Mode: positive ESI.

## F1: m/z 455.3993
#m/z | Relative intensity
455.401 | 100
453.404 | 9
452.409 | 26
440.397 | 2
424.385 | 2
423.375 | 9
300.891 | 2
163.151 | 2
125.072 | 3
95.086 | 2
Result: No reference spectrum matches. Formula: undetermined. Precursor loses CH4O to 423.375. Small ions: 95.086 C7H11+. Eluted at 8.7 min.

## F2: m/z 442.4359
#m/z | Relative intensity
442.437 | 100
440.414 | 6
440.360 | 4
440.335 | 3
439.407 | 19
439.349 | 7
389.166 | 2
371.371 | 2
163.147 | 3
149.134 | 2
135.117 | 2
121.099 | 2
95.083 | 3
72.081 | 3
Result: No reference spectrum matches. Formula: undetermined. Small ions: 72.081 C4H10N+. Eluted at 9.1 min.

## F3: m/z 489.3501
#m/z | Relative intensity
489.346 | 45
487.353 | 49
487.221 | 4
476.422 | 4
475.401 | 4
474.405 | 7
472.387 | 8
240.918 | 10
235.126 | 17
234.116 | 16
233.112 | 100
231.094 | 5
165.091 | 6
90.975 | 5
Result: Best ion formula, uncertain: C28H50NaO5+. A better scan would help confirm this. Much of the strong signal is not assigned to this ion. Eluted at 9.2 min.

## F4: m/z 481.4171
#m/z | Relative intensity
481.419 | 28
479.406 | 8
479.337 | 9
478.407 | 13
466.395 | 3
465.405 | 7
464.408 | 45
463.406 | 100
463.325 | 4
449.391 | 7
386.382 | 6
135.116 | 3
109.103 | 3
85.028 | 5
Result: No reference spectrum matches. Candidate ion formulas, none certain: C32H53N2O+ (score 0.90, explains 60%). The first would be C32H52N2O as [M+H]+. Under C32H53N2O+: main product ions: 463.406 C32H51N2+, 449.391 C31H49N2+, 386.382 C27H48N+. Precursor loses H2O to 463.406. Eluted at 8.7 min.

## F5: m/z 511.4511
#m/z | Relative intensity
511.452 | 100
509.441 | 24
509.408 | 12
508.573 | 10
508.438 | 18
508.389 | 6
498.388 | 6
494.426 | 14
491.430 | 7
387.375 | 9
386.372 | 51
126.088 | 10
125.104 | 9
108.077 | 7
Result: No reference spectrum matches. Formula: undetermined. Precursor loses NH3 to 494.426. Eluted at 9.4 min.

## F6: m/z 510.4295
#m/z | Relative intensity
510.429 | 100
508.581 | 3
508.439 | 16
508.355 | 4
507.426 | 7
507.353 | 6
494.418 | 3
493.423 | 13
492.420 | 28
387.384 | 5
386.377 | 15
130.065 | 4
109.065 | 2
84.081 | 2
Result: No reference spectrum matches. Formula: undetermined. Precursor loses H2O to 492.420. Small ions: 84.081 C5H10N+. Eluted at 8.9 min.

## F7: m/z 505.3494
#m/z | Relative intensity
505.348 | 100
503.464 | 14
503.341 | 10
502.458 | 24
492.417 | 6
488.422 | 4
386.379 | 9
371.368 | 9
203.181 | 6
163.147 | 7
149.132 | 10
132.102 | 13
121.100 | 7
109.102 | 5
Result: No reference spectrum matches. Formula: undetermined. Small ions: 109.102 C8H13+. Eluted at 8.9 min.

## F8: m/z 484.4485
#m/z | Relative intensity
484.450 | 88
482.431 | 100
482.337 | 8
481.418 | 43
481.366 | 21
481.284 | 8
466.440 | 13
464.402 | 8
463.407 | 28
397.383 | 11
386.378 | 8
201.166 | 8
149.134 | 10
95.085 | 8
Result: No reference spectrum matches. Formula: undetermined. Precursor loses H2O to 466.440. Eluted at 9.0 min.

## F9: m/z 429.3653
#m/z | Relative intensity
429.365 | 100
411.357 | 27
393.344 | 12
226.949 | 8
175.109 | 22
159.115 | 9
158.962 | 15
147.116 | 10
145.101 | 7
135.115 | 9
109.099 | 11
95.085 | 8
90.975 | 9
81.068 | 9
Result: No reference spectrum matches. Formula: undetermined. Precursor loses H2O to 411.357, 2 H2O to 393.344. Eluted at 9.4 min.

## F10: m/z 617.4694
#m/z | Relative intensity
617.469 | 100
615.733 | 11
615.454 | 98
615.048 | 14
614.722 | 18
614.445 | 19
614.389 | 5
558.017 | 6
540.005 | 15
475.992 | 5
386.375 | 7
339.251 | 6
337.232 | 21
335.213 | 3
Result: Best ion formula, uncertain: C36H66NaO6+. Eluted at 9.0 min.

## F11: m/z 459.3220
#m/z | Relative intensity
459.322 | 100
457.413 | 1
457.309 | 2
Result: The ion is C30H44NaO2+. This ion alone may not settle the call. Eluted at 8.9 min.

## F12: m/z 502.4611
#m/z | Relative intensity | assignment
502.461 | 100 | C33H60NO2+ (precursor)
500.445 | 22 | 
500.375 | 14 | 
499.374 | 26 | 
459.324 | 32 | 
386.384 | 14 | 
371.367 | 29 | C27H47+ (C6H13NO2 lost)
163.149 | 17 | C12H19+
149.134 | 24 | C11H17+
135.117 | 12 | C10H15+
132.102 | 27 | C6H14NO2+
121.101 | 10 | C9H13+
109.101 | 10 | C8H13+
97.102 | 9 | C7H13+
Result: The ion is C33H60NO2+. Estimated probability 0.99. Eluted at 8.8 min.

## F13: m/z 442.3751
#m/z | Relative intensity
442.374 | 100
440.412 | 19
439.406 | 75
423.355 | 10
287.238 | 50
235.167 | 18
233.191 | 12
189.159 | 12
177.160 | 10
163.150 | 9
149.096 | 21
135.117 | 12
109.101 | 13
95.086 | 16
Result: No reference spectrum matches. Formula: undetermined. Small ions: 163.150 C12H19+, 135.117 C10H15+, 95.086 C7H11+. Eluted at 9.0 min.

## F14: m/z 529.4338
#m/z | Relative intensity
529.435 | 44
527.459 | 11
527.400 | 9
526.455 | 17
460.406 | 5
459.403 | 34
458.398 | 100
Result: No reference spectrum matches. Candidate ion formulas, none certain: C28H57N4O5+ (score 0.46, explains 63%); C33H57N2O3+ (score 0.36, explains 63%). Eluted at 8.9 min.

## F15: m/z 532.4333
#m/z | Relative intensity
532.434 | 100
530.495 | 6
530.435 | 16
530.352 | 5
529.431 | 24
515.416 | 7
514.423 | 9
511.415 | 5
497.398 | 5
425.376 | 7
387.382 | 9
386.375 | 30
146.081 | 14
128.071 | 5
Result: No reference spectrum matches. Formula: undetermined. Precursor loses H2O to 514.423, H2O + NH3 to 497.398, C6H10O4 to 386.375. Eluted at 9.0 min.

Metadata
Organism: Homo sapiens
Acquired on: impact
Preparation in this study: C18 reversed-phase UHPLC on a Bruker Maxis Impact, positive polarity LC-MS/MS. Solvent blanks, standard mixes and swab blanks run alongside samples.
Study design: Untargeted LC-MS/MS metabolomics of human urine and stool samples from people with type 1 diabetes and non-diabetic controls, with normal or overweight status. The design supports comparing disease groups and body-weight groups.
Material: Urine
Method: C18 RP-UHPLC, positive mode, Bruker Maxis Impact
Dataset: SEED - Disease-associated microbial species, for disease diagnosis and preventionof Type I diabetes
